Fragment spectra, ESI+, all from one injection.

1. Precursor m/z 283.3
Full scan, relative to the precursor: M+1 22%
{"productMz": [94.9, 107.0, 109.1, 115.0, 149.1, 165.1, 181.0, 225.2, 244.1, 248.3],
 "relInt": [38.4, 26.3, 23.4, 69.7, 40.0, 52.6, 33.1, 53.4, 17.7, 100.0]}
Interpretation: Ion formula probably C18H35O2+. A better scan would help confirm this. Retention time: 98.8 min. Energy setting: 35.

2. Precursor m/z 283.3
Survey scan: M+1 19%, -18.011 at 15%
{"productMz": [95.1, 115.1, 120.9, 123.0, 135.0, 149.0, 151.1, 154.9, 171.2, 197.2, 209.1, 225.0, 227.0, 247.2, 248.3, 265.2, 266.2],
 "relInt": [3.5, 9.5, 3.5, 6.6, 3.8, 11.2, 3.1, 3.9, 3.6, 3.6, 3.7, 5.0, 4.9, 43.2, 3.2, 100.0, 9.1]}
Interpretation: Ion formula probably C18H35O2+. A better scan would help confirm this. Retention time: 98.8 min. Energy setting: 35.

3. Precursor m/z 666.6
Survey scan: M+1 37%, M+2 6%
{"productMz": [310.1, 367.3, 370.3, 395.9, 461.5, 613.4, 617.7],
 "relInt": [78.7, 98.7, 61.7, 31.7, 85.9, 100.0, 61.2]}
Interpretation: Ion formula probably C41H80NO5+. Retention time: 99.1 min. Energy setting: 35.

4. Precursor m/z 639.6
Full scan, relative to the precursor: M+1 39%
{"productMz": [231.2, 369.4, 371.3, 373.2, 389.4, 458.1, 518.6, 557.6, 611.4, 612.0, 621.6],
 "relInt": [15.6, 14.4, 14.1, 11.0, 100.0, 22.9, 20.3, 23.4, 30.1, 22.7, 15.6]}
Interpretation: Ion formula probably C39H75O6+. Retention time: 99.1 min. Energy setting: 35.

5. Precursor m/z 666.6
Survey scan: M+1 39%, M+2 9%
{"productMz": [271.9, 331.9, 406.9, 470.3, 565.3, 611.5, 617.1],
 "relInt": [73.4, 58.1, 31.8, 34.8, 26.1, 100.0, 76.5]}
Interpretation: Reads as inorganic or metal-containing ion. Retention time: 99.1 min. Energy setting: 35.

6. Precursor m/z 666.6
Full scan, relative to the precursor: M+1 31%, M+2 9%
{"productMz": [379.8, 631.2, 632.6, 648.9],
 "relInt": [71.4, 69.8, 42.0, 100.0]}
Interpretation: Reads as inorganic or metal-containing ion. Retention time: 99.2 min. Energy setting: 35.

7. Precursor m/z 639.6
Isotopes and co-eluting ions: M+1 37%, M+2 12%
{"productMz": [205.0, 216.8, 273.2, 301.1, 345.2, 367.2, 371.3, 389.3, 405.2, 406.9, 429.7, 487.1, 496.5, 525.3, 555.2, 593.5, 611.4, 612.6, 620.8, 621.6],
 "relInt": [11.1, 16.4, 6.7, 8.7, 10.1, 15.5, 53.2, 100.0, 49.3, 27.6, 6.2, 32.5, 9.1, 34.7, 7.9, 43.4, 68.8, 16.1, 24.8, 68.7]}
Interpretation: Ion formula probably C39H75O6+. Another ion of the same compound would help confirm this. Retention time: 99.5 min. Energy setting: 35.

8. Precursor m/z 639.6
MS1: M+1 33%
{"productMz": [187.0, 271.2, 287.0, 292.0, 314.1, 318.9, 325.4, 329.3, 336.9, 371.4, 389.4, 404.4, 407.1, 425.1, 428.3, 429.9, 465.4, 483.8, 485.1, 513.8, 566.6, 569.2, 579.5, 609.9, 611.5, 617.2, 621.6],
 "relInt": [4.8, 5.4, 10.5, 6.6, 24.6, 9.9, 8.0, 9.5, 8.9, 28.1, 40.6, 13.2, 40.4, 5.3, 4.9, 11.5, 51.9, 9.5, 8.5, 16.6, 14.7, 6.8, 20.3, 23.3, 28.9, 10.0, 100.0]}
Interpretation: Ion formula probably C39H75O6+. Another ion of the same compound would help confirm this. Retention time: 99.5 min. Energy setting: 35.

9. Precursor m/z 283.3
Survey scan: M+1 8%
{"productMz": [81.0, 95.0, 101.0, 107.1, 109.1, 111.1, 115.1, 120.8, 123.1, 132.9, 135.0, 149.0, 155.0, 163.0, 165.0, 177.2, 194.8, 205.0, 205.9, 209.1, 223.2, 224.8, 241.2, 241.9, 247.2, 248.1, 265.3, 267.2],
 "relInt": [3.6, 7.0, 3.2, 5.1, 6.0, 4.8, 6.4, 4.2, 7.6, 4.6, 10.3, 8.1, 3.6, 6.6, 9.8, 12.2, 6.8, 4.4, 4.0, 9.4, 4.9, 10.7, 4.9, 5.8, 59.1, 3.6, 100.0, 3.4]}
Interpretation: Ion formula probably C18H35O2+. A better scan would help confirm this. Retention time: 99.7 min. Energy setting: 35.

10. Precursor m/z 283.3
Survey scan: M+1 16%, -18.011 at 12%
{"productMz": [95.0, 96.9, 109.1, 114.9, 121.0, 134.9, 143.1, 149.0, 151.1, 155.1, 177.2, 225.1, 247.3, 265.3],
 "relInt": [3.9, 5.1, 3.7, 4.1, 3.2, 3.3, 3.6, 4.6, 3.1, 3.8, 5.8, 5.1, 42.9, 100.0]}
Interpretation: Ion formula probably C18H35O2+. A better scan would help confirm this. Retention time: 99.7 min. Energy setting: 35.

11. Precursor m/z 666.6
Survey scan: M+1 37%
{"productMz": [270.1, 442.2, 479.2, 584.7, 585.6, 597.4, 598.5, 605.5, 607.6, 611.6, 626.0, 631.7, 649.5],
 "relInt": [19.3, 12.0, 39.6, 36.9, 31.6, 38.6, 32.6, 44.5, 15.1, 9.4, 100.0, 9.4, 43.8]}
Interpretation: Reads as inorganic or metal-containing ion. Retention time: 99.7 min. Energy setting: 35.

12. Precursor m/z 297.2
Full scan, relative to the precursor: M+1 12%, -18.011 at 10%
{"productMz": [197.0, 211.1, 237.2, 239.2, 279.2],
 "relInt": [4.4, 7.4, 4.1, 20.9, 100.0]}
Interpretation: Ion formula C18H33O3+; adduct and structure open. A better scan would help confirm this. Retention time: 99.8 min. Energy setting: 35.

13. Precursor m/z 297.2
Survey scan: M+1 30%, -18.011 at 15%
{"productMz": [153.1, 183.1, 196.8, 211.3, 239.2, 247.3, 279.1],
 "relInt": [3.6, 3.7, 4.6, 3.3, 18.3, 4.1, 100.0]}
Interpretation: Ion formula C18H33O3+; adduct and structure open. A better scan would help confirm this. Retention time: 99.9 min. Energy setting: 35.

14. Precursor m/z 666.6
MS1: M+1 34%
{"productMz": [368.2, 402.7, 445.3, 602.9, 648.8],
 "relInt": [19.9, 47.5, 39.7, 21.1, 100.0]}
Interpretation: Reads as inorganic or metal-containing ion. Retention time: 99.9 min. Energy setting: 35.

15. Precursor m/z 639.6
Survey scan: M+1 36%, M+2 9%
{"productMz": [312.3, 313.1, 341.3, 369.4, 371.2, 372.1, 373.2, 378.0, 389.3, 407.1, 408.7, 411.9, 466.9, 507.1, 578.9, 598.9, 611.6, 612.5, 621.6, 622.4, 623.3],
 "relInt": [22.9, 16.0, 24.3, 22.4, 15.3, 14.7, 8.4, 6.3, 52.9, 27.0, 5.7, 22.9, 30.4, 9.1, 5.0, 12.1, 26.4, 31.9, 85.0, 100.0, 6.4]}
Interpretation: Ion formula probably C39H75O6+. Retention time: 100.8 min. Energy setting: 35.

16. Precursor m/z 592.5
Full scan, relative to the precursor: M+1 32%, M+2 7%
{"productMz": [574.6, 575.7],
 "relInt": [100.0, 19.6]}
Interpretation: Reads as inorganic or metal-containing ion. Retention time: 101.1 min. Energy setting: 35.

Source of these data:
MS platform: LTQ-FT (Thermo Fisher Scientific)
Sample: a blank or control run
Title: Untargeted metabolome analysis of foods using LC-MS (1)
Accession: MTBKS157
